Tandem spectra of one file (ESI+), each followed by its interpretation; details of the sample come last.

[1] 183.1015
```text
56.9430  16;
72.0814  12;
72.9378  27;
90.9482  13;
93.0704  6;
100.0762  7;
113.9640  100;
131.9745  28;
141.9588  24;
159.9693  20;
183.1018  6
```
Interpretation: Likely inorganic or metal-containing ion. It comes off at 2.0 min.

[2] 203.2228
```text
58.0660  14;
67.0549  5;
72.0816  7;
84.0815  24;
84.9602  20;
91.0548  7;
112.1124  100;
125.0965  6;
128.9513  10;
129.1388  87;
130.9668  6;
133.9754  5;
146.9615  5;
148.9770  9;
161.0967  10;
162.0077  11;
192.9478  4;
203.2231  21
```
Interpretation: Likely Spermine, NCCCNCCCCNCCCN (C10H26N4, [M+H]+). It comes off at 2.0 min.

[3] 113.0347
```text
57.0343  3 (C3H5O+ (loss of CN2O));
67.0549  7;
68.0503  2;
69.0342  10;
69.0454  2 (C3H5N2+ (loss of CO2));
70.0294  36 (C3H4NO+ (loss of HNCO));
70.0658  2;
71.0498  4;
71.9409  6;
85.0655  3;
90.0013  7;
95.0244  3 (C4H3N2O+ (loss of H2O));
95.0495  3;
95.0860  2;
96.0085  23 (C4H2NO2+ (loss of NH3));
96.0449  1;
99.0064  4;
113.0349  100 (C4H5N2O2+ (precursor))
```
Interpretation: Likely Uracil, O=c1cc[nH]c(=O)[nH]1 (C4H4N2O2, [M+H]+). It comes off at 2.0 min.
Possible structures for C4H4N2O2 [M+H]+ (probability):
0.80 Uracil, O=c1cc[nH]c(=O)[nH]1
0.20 none of these

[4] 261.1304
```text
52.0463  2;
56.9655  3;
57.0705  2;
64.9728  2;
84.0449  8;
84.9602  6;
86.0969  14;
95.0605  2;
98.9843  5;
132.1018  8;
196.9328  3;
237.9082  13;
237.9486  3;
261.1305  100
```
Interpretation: Likely inorganic or metal-containing ion. A better scan would help confirm this. It comes off at 2.0 min.

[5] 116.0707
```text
56.9656  7;
70.0658  100 (C4H8N+ pyrrolinium (proline/pyrrolidine immonium));
74.9382  13;
88.0762  5 (C4H10NO+ (loss of CO));
92.9486  7;
98.0604  4 (C5H8NO+ (loss of H2O));
116.0709  30 (C5H10NO2+ (precursor))
```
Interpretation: Likely Proline, O=C(O)C1CCCN1 (C5H9NO2, [M+H]+). Class: Carboxylic acids and derivatives. It comes off at 2.0 min.
Possible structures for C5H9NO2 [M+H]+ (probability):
0.78 Proline, O=C(O)C1CCCN1
0.03 2-(prop-1-enylamino)acetic acid, CC=CNCC(=O)O
0.19 none of these

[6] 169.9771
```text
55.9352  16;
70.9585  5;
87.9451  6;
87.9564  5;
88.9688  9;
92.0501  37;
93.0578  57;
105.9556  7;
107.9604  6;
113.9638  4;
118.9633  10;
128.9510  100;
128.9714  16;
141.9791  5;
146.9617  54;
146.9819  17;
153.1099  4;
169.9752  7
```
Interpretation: Likely inorganic or metal-containing ion. It comes off at 2.0 min.

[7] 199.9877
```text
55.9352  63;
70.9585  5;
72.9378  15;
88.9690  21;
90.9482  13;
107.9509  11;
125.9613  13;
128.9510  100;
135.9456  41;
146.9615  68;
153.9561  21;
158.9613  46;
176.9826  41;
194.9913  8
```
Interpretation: Likely inorganic or metal-containing ion. It comes off at 2.0 min.

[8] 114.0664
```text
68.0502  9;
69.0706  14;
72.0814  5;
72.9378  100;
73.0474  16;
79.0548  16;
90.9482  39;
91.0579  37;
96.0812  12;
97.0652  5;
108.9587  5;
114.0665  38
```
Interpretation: Tentative composition C4H8N3O+. A better scan would help confirm this. It comes off at 2.0 min.

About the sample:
Sample origin: Mus musculus
Mass spectrometer: Q Exactive Plus
Study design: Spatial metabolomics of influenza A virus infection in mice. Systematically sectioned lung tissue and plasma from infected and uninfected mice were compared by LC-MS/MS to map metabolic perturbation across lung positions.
Sample: extract: methanol-water then dichloromethane-methanol; material: lung tissue; treatment: influenza A virus infection; health: influenza; latitude and longitude as deposited: 35.19 N, 97.44 W; method: C8 reverse phase, positive polarity, ddMS2, Q Exactive Plus
Data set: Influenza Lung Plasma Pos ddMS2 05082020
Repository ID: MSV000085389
